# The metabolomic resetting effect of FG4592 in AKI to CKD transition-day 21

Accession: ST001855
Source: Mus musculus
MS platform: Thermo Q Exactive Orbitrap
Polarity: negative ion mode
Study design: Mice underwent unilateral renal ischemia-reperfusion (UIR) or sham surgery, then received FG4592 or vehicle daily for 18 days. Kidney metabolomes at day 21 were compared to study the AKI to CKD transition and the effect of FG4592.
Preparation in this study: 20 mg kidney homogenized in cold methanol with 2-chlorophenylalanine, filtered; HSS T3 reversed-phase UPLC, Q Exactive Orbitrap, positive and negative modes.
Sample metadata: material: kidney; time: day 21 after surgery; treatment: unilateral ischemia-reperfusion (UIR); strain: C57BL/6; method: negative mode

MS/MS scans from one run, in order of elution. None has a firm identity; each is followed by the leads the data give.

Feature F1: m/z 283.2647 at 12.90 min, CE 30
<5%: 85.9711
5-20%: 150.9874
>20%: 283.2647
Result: The ion is C18H35O2-. Possibly formed in the source.

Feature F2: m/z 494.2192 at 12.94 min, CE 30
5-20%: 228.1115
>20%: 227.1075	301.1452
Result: Formula candidates: C28H32NO7- 0.23; C21H36NO12- 0.17. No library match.

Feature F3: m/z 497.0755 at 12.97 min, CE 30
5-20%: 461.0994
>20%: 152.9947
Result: Formula candidates: C21H22ClN2O8S- 0.11. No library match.

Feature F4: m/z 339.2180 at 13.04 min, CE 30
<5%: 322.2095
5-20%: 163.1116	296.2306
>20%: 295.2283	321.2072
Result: Tentative composition C19H31O5-. (p = 0.68).
Peak formulas, by exact mass: m/z 163.1116 C11H15O- (C8H16O4 lost); m/z 295.2283 C18H31O3- (CO2 lost); m/z 321.2072 C19H29O4- (H2O lost)

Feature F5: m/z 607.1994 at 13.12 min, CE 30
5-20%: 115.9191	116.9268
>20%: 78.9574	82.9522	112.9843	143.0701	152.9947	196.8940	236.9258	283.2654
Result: Tentative composition C29H35O14-. Much of the strong signal is not assigned to this ion.

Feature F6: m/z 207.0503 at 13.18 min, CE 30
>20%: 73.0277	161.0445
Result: The ion is C7H11O7-. A better scan would help confirm this. (p = 0.98) The spectrum may be mixed.
Peak formulas, by exact mass: m/z 73.0277 C3H5O2- (C4H6O5 lost); m/z 161.0445 C6H9O5- (CH2O2 lost)

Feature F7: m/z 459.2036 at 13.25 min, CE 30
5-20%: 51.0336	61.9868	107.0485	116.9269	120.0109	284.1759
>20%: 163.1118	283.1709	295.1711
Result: Mass differences fit C6H8O6 to 283.1709. Formula candidates: C23H31N4O4S- 0.11. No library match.

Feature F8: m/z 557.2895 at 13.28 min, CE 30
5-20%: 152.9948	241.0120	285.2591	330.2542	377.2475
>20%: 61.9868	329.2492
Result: The ion is C28H46O9P-. Class: Glycerophospholipids. A better scan would help confirm this. (p = 0.95).
Peak formulas, by exact mass: m/z 152.9948 C3H6O5P-; m/z 285.2591 C21H33-; m/z 329.2492 C22H33O2-

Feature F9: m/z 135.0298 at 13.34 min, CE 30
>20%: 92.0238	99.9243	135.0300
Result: Tentative composition C5H3N4O-. The spectrum may be mixed.

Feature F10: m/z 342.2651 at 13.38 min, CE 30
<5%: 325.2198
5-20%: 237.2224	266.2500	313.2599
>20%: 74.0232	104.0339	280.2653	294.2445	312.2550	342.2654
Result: [M-H]- of C19H37NO4; probably Ser-C16:0, CCCCCCCCCCCCCCCC(=O)NC(CO)C(=O)O or a near isomer. Class: Carboxylic acids and derivatives. (p = 0.86).
Chance of each structure for C19H37NO4 [M-H]-: Ser-C16:0, CCCCCCCCCCCCCCCC(=O)NC(CO)C(=O)O (0.86); not listed (0.14)
Peak formulas, by exact mass: m/z 74.0232 C2H4NO2-; m/z 104.0339 C3H6NO3-; m/z 237.2224 C16H29O- (C3H7NO3 lost); m/z 280.2653 C18H34NO- (CH2O3 lost); m/z 294.2445 C18H32NO2- (CH4O2 lost); m/z 312.2550 C18H34NO3- (CH2O lost); m/z 342.2654 C19H36NO4- (precursor)

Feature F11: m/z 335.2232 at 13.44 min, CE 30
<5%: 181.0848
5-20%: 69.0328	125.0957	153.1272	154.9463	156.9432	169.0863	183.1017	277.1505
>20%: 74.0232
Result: Tentative composition C18H32NaO4-. This ion alone may not settle the call. Much of the strong signal is not assigned to this ion.

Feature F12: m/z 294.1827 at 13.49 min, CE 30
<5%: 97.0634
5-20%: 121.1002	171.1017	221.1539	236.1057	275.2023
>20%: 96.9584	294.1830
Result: Tentatively 11-methyltridecyl hydrogen sulfate, CCC(C)CCCCCCCCCCOS(=O)(=O)O or a related isomer (C14H30O4S, [M-H]-). Class: Organic sulfuric acids and derivatives. The selected precursor is its M+1 isotope peak. (p = 0.51)

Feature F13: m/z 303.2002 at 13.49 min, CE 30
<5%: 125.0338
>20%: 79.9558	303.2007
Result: Formula candidates: C16H31O3S- 0.38. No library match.

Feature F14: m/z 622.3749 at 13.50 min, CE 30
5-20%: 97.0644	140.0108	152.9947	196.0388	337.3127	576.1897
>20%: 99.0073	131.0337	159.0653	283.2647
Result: A weak lead: PC 22:1;O2, C30H58NO10P, [M-H]-. (p = 0.52).
Peak formulas, by exact mass: m/z 97.0644 C6H9O-; m/z 99.0073 C4H3O3-; m/z 131.0337 C5H7O4-; m/z 140.0108 C2H7NO4P-; m/z 152.9947 C3H6O5P-; m/z 159.0653 C7H11O4-; m/z 283.2647 C18H35O2-

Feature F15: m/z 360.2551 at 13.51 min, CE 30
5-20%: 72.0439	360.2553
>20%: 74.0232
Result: Formula candidates: C19H38NO3S- 0.54; C22H34NO3- 0.30. The first would be C19H39NO3S as [M-H]-. Assuming C19H38NO3S-: fragment formulas: 74.0232 C2H4NO2-, 72.0439 C3H6NO-. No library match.

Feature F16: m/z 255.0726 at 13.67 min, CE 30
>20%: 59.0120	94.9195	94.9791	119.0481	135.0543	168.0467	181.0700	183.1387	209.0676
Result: Tentative composition C8H15O9-. This ion alone may not settle the call.

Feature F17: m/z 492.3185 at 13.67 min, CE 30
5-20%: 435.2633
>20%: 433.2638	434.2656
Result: No confident formula. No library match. The spectrum may be mixed.

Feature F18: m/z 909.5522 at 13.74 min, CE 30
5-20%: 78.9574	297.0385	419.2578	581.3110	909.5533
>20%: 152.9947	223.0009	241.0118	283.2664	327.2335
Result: A weak lead: PI 40:6, C49H83O13P, [M-H]-. (p = 0.56).
Peak formulas, by exact mass: m/z 78.9574 O3P-; m/z 152.9947 C3H6O5P-; m/z 327.2335 C22H31O2-

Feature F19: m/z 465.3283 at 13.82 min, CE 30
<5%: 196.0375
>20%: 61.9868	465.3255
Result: Formula candidates: C26H45N2O5- 0.09. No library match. The spectrum may be mixed.

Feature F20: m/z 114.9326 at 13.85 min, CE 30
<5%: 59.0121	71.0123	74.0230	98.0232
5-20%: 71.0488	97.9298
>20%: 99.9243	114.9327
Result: No confident formula. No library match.

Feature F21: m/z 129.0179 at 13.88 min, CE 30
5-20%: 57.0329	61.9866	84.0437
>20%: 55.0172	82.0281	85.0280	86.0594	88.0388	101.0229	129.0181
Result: Tentative composition C5H5O4-. This spectrum alone may not be enough to confirm it.

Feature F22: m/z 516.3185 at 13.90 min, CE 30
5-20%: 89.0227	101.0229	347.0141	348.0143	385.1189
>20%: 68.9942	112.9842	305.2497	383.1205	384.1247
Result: Low-mass fragments fit 89.0227 C3H5O3-. No confident formula. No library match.

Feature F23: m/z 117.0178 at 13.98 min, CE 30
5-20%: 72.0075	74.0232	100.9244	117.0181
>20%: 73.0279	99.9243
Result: Low-mass fragments fit 73.0279 C3H5O2-, 72.0075 C2H2NO2-. No confident formula. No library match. The spectrum may be mixed.

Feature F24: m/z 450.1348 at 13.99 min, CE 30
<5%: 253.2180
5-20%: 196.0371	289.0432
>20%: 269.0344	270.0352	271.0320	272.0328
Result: Formula candidates: C16H24N3O12- 0.64; C14H29NO13P- 0.30. Assuming C16H24N3O12-: peaks explained: 289.0432 C13H9N2O6-, 271.0320 C13H7N2O5-. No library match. The spectrum may be mixed.
